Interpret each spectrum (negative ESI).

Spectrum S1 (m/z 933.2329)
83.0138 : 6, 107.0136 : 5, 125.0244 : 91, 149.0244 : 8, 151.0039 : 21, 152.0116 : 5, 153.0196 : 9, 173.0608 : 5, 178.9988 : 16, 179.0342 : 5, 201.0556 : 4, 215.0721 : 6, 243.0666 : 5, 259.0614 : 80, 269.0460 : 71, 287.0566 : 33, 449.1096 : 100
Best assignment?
Fragments with one fitting formula: 125.0244 C6H5O3-, 83.0138 C4H3O2-. No confident formula. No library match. Energy setting: 27.5.

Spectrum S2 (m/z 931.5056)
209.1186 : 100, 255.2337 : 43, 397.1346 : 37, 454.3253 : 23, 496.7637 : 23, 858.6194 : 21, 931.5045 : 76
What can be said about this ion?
Tentative composition C50H75O16-. Energy setting: 27.5.
Annotated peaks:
- 931.5045: C50H75O16- precursor
- 454.3253: C33H42O-•
- 397.1346: C15H25O12-
- 255.2337: C16H31O2-
- 209.1186: C12H17O3-

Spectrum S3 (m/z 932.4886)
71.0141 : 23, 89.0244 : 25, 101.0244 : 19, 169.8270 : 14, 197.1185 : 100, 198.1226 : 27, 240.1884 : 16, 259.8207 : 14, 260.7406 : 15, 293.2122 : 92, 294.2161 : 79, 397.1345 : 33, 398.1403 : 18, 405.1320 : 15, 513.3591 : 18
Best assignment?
Fragments with one fitting formula: 101.0244 C4H5O3-, 89.0244 C3H5O3-, 71.0141 C3H3O2-. No confident formula. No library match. Energy setting: 27.5.

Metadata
Study organism: Cercis glabra
MS platform: Q Exactive
Dataset: Reference metabolome of Cercis glabra, several tissues, redundant spectra removed
